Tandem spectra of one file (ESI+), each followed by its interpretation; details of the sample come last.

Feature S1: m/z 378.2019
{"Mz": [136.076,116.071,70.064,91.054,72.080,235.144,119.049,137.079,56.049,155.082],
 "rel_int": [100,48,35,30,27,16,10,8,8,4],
 "ann": ["C8H10NO+","C5H10NO2+","C4H8N+","C7H7+","C4H10N+","C13H19N2O2+","C8H7O+","","C3H6N+","C7H11N2O2+"]}
Result: Tentatively Tyr-Val-Pro, CC(C)C(NC(=O)C(N)Cc1ccc(O)cc1)C(=O)N1CCCC1C(=O)O or a related isomer (C19H27N3O5, [M+H]+). Likely class: Carboxylic acids and derivatives. (p = 0.63). RT 6.7 min.
Ranked candidates for C19H27N3O5 [M+H]+: 63% Tyr-Val-Pro, CC(C)C(NC(=O)C(N)Cc1ccc(O)cc1)C(=O)N1CCCC1C(=O)O; 37% other

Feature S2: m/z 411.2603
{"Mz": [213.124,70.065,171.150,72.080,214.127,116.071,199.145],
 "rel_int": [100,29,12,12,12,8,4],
 "ann": ["C10H17N2O3+","C4H8N+","C9H19N2O+","C4H10N+","","C5H10NO2+","C10H19N2O2+"]}
Result: Likely CC(C)C(N)C(=O)NC(C(=O)N1CCCC1C(=O)N1CCCC1C(=O)O)C(C)C or a close isomer (C20H34N4O5, [M+H]+). Likely class: Polypeptides. (p = 0.76). RT 6.7 min.
Ranked candidates for C20H34N4O5 [M+H]+: 76% CC(C)C(N)C(=O)NC(C(=O)N1CCCC1C(=O)N1CCCC1C(=O)O)C(C)C; 24% other

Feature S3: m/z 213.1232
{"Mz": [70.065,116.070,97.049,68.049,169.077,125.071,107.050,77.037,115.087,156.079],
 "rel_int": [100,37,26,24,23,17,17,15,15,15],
 "ann": ["C4H8N+","","","C4H6N+","","C6H9N2O+ loss of C4H8O2","C7H7O+","","C5H11N2O+ loss of C5H6O2",""]}
Result: C10H17N2O3+; most likely C10H16N2O3 as [M+H]+. No structure assigned. Likely class: Carboxylic acids and derivatives. (p = 0.81). RT 6.7 min.
Ranked candidates for C10H16N2O3 [M+H]+: 17% Pro-Pro, O=C(O)C1CCCN1C(=O)C1CCCN1; 83% other

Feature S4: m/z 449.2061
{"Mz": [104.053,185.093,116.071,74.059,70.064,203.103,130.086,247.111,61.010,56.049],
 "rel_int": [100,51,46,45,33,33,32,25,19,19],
 "ann": ["C4H10NS+","C8H13N2O3+","C5H10NO2+","C3H8NO+","C4H8N+","C8H15N2O4+","C6H12NO2+","C10H19N2O3S+","C2H5S+","C3H6N+"]}
Result: Tentatively CSCCC(NC(=O)C(NC(=O)C(N)C(C)O)C(C)O)C(=O)N1CCCC1C(=O)O or a related isomer (C18H32N4O7S, [M+H]+). Likely class: Carboxylic acids and derivatives. (p = 0.54). RT 6.7 min.
Ranked candidates for C18H32N4O7S [M+H]+: 54% CSCCC(NC(=O)C(NC(=O)C(N)C(C)O)C(C)O)C(=O)N1CCCC1C(=O)O; 46% other

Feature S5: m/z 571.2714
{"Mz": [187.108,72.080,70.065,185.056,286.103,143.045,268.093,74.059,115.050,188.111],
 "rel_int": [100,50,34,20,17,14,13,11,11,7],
 "ann": ["C8H15N2O3+","C4H10N+","C4H8N+","C7H9N2O4+","C11H16N3O6+","C5H7N2O3+","C11H14N3O5+","","C4H7N2O2+",""]}
Result: Ion formula probably C24H39N6O10+. (p = 0.64). RT 6.7 min.

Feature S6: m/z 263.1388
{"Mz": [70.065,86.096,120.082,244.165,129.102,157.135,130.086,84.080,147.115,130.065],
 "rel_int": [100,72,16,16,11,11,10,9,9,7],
 "ann": ["C4H8N+","C5H12N+","C8H10N+","","C6H13N2O+","","C6H12NO2+","","","C9H8N+"]}
Result: Likely Prolylyphenylalanine, O=C(O)C(Cc1ccccc1)NC(=O)C1CCCN1 or a close isomer (C14H18N2O3, [M+H]+). Likely class: Carboxylic acids and derivatives. (p = 0.73). RT 6.7 min.
Ranked candidates for C14H18N2O3 [M+H]+: 73% Prolylyphenylalanine, O=C(O)C(Cc1ccccc1)NC(=O)C1CCCN1; 27% other

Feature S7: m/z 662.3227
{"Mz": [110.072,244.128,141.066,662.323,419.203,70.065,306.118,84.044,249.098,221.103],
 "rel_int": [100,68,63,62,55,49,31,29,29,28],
 "ann": ["C5H8N3+","C10H18N3O4+","C6H9N2O2+","","","C4H8N+","","C4H6NO+","",""]}
Result: Ion formula probably C29H44N9O9+. Likely class: Polypeptides. (p = 0.80). RT 6.7 min.

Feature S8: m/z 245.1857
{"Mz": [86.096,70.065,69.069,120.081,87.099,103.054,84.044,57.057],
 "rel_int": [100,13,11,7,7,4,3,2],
 "ann": ["C5H12N+","C4H8N+","C5H9+","C8H10N+","","","",""]}
Result: Tentatively H-Leu-Ile-OH, CCC(C)C(NC(=O)C(N)CC(C)C)C(=O)O or a related isomer (C12H24N2O3, [M+H]+). Likely class: Carboxylic acids and derivatives. (p = 0.56). RT 6.8 min.

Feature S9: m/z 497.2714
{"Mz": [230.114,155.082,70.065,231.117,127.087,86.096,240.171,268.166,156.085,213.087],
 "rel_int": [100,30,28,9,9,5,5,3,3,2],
 "ann": ["C9H16N3O4+","C7H11N2O2+","C4H8N+","","C6H11N2O+","C5H12N+","C12H22N3O2+","","",""]}
Result: Tentatively CCC(C)C(NC(=O)C1CCCN1C(=O)CN)C(=O)N1CCCC1C(=O)NC(CC(N)=O)C(=O)O or a related isomer (C22H36N6O7, [M+H]+). Likely class: Polypeptides. (p = 0.52). RT 6.8 min.
Ranked candidates for C22H36N6O7 [M+H]+: 20% CCC(C)C(NC(=O)C1CCCN1C(=O)CN)C(=O)N1CCCC1C(=O)NC(CC(N)=O)C(=O)O; 6% CC(C)CC(NC(=O)C1CCCN1C(=O)CN)C(=O)N1CCCC1C(=O)NC(CC(N)=O)C(=O)O (in silico); 74% other

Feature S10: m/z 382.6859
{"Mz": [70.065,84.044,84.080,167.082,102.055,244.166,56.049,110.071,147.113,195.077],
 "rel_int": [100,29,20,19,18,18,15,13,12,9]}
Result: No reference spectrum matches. Formula: undetermined. Low-mass fragments fit 147.113 C6H15N2O2+, 102.055 C4H8NO2+, 84.080 C5H10N+, 84.044 C4H6NO+, 70.065 C4H8N+, 56.049 C3H6N+. Often a marker: 84.080 (lysine or pipecolate immonium), 84.044 (glutamate or glutamine fragment), 70.065 (proline immonium); isomers are possible. RT 6.8 min.

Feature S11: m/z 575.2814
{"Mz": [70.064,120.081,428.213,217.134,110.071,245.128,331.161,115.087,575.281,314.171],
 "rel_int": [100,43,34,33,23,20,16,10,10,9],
 "ann": ["C4H8N+","C8H10N+","C18H30N5O7+","C13H17N2O+","C5H8N3+","C14H17N2O2+","C13H23N4O6+","C5H11N2O+","precursor","C14H24N3O5+"]}
Result: Likely NC(=O)CCC(NC(=O)C1CCCN1C(=O)C1CCCN1C(=O)C(N)Cc1ccccc1)C(=O)NC(CO)C(=O)O or a close isomer (C27H38N6O8, [M+H]+). (p = 0.71). RT 6.8 min.
Ranked candidates for C27H38N6O8 [M+H]+: 71% NC(=O)CCC(NC(=O)C1CCCN1C(=O)C1CCCN1C(=O)C(N)Cc1ccccc1)C(=O)NC(CO)C(=O)O; 29% other

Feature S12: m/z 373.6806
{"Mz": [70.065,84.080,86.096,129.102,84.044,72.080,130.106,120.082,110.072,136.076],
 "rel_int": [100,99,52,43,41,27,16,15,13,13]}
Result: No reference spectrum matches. Formula: undetermined. Low-mass fragments fit 86.096 C5H12N+, 84.080 C5H10N+, 84.044 C4H6NO+, 72.080 C4H10N+, 70.065 C4H8N+. Often a marker: 86.096 (leucine or isoleucine immonium), 84.080 (lysine or pipecolate immonium), 84.044 (glutamate or glutamine fragment); isomers are possible. RT 6.8 min.

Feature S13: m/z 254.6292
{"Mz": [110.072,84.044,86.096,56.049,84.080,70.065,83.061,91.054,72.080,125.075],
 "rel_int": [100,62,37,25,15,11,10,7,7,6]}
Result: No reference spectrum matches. Formula: undetermined. RT 6.8 min.

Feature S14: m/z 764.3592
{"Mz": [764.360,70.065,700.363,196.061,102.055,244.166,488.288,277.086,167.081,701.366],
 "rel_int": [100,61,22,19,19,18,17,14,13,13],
 "ann": ["precursor","C4H8N+","C34H50N7O9+ loss of CH4OS","","C4H8NO2+","C11H22N3O3+","","","C8H11N2O2+",""]}
Result: C35H54N7O10S+; most likely C35H53N7O10S as [M+H]+. No structure assigned. Likely class: Polypeptides. A better scan would help confirm this. (p = 0.82). RT 6.8 min.

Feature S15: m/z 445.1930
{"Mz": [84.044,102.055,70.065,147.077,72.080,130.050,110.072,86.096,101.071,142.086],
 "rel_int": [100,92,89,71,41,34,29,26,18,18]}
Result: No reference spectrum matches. Tentative formulas, best first: C18H29N4O9+ (98% of fragment height). Low-mass fragments fit 130.050 C5H8NO3+, 102.055 C4H8NO2+, 101.071 C4H9N2O+, 86.096 C5H12N+, 84.044 C4H6NO+, 72.080 C4H10N+, 70.065 C4H8N+. Often a marker: 86.096 (leucine or isoleucine immonium), 84.044 (glutamate or glutamine fragment), 70.065 (proline immonium); isomers are possible. RT 6.8 min.

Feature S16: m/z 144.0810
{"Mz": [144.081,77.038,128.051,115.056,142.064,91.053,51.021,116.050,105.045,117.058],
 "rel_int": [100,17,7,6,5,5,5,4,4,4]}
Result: Ion formula C10H10N+; adduct and structure open. A better scan would help confirm this. RT 6.9 min.

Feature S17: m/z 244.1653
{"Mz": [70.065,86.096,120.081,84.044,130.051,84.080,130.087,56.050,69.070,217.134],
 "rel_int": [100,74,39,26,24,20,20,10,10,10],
 "ann": ["C4H8N+","C5H12N+","C8H10N+","C4H6NO+","C5H8NO3+","C5H10N+","C6H12NO2+","C3H6N+","C5H9+",""]}
Result: Ion formula probably C11H22N3O3+. Likely class: Carboxylic acids and derivatives. (p = 0.63). RT 6.9 min.

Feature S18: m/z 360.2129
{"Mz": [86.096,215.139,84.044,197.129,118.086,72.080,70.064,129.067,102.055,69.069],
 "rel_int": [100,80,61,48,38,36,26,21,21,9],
 "ann": ["C5H12N+","C10H19N2O3+","C4H6NO+","C10H17N2O2+","C5H12NO2+","C4H10N+","C4H8N+","C5H9N2O2+","C4H8NO2+","C5H9+"]}
Result: Tentatively Glu-Ile-Val, CCC(C)C(NC(=O)C(N)CCC(=O)O)C(=O)NC(C(=O)O)C(C)C or a related isomer (C16H29N3O6, [M+H]+). (p = 0.51). RT 6.9 min.
Ranked candidates for C16H29N3O6 [M+H]+: 34% Glu-Ile-Val, CCC(C)C(NC(=O)C(N)CCC(=O)O)C(=O)NC(C(=O)O)C(C)C; 9% Glu-Leu-Val, CC(C)CC(NC(=O)C(N)CCC(=O)O)C(=O)NC(C(=O)O)C(C)C; 57% other

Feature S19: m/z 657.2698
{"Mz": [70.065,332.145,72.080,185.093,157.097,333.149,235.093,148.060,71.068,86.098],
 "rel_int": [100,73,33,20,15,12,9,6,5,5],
 "ann": ["C4H8N+","","C4H10N+","C8H13N2O3+","C7H13N2O2+","","","C5H10NO4+","",""]}
Result: Ion formula probably C27H41N6O13+. (p = 0.52). RT 6.9 min.

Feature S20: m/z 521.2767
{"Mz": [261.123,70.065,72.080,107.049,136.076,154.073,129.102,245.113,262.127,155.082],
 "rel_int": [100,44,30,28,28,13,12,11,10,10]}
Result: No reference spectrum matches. Formula: undetermined. Low-mass fragments fit 107.049 C7H7O+, 72.080 C4H10N+, 70.065 C4H8N+. Often a marker: 70.065 (proline immonium); isomers are possible. RT 6.9 min.

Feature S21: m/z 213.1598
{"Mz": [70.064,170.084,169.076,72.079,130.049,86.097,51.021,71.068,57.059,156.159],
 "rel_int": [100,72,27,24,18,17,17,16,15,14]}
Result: Ion formula C11H21N2O2+; adduct and structure open. Some main peaks are unassigned, so the spectrum may be mixed. RT 6.9 min.

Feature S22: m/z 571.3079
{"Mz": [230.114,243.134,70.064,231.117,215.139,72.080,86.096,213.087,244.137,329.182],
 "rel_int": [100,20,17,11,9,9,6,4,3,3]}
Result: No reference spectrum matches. Formula: undetermined. Low-mass fragments fit 86.096 C5H12N+, 72.080 C4H10N+, 70.064 C4H8N+. Often a marker: 70.064 (proline immonium); isomers are possible. RT 6.9 min.

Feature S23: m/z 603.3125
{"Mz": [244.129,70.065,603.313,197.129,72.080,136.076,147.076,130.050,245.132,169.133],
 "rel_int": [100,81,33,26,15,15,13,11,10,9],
 "ann": ["C10H18N3O4+","C4H8N+","precursor","C10H17N2O2+","C4H10N+","C8H10NO+","C5H11N2O3+","C5H8NO3+","","C9H17N2O+"]}
Result: Likely CC(C)C(N)C(=O)N1CCCC1C(=O)NC(Cc1ccc(O)cc1)C(=O)N1CCCC1C(=O)NC(CCC(N)=O)C(=O)O or a close isomer (C29H42N6O8, [M+H]+). Likely class: Polypeptides. (p = 0.78). RT 6.9 min.
Ranked candidates for C29H42N6O8 [M+H]+: 78% CC(C)C(N)C(=O)N1CCCC1C(=O)NC(Cc1ccc(O)cc1)C(=O)N1CCCC1C(=O)NC(CCC(N)=O)C(=O)O; 22% other

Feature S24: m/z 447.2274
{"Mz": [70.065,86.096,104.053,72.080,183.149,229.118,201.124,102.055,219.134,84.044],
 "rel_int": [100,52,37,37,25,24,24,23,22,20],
 "ann": ["C4H8N+","C5H12N+","C4H10NS+","C4H10N+","C10H19N2O+","C10H17N2O4+","C9H17N2O3+","C4H8NO2+","C9H19N2O4+","C4H6NO+"]}
Result: C19H35N4O6S+; most likely C19H34N4O6S as [M+H]+. No structure assigned. (p = 0.77). RT 6.9 min.

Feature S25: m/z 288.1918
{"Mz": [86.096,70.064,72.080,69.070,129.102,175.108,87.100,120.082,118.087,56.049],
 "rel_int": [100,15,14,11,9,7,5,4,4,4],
 "ann": ["C5H12N+","C4H8N+","C4H10N+","C5H9+","C6H13N2O+","C7H15N2O3+","","","",""]}
Result: Tentatively Ile-Gly-Val, CCC(C)C(N)C(=O)NCC(=O)NC(C(=O)O)C(C)C or a related isomer (C13H25N3O4, [M+H]+). Likely class: Polypeptides. (p = 0.55). RT 7.0 min.
Ranked candidates for C13H25N3O4 [M+H]+: 55% Ile-Gly-Val, CCC(C)C(N)C(=O)NCC(=O)NC(C(=O)O)C(C)C; 6% Leu-Gly-Val, CC(C)CC(N)C(=O)NCC(=O)NC(C(=O)O)C(C)C; 39% other

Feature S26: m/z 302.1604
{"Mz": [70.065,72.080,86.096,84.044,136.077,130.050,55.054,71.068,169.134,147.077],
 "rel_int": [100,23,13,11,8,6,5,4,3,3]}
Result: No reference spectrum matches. Tentative formulas, best first: C14H24NO6+ (79% of fragment height). Low-mass fragments fit 136.077 C8H10NO+, 130.050 C5H8NO3+, 86.096 C5H12N+, 84.044 C4H6NO+, 72.080 C4H10N+, 70.065 C4H8N+. Often a marker: 70.065 (proline immonium); isomers are possible. RT 7.0 min.

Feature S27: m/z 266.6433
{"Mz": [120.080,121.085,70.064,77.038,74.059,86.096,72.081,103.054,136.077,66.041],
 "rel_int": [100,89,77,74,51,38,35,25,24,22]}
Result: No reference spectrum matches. Formula: undetermined. RT 7.0 min.

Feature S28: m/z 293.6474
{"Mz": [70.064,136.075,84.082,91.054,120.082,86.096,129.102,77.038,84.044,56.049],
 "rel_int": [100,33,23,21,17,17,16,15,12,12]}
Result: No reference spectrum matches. Formula: undetermined. Low-mass fragments fit 91.054 C7H7+, 86.096 C5H12N+, 84.082 C5H10N+, 84.044 C4H6NO+, 77.038 C6H5+, 70.064 C4H8N+, 56.049 C3H6N+. Often a marker: 91.054 (benzyl or tropylium), 86.096 (leucine or isoleucine immonium), 84.082 (lysine or pipecolate immonium); isomers are possible. RT 7.0 min.

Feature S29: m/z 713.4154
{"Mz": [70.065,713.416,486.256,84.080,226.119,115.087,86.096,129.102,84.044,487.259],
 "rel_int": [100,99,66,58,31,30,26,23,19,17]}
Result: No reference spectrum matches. Formula: undetermined. Low-mass fragments fit 115.087 C5H11N2O+, 86.096 C5H12N+, 84.080 C5H10N+, 84.044 C4H6NO+, 70.065 C4H8N+. Often a marker: 86.096 (leucine or isoleucine immonium), 84.080 (lysine or pipecolate immonium), 84.044 (glutamate or glutamine fragment); isomers are possible. RT 7.0 min.

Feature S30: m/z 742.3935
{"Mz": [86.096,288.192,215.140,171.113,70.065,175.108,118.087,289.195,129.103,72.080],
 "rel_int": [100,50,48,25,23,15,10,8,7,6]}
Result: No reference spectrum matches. Formula: undetermined. Low-mass fragments fit 129.103 C6H13N2O+, 118.087 C5H12NO2+, 86.096 C5H12N+, 72.080 C4H10N+, 70.065 C4H8N+. Often a marker: 86.096 (leucine or isoleucine immonium), 70.065 (proline immonium); isomers are possible. RT 7.0 min.

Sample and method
Species: Pseudomonas aeruginosa
Mass spectrometer: timsTOF Pro
Medium: LB medium
Strain: isolate F1764
Extract: methanol
Method: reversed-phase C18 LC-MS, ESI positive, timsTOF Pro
Material: bacterial cell pellet
Time: grown to OD600 about 2
Dataset: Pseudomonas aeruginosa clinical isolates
Tags: Pseudomonas aeruginosa
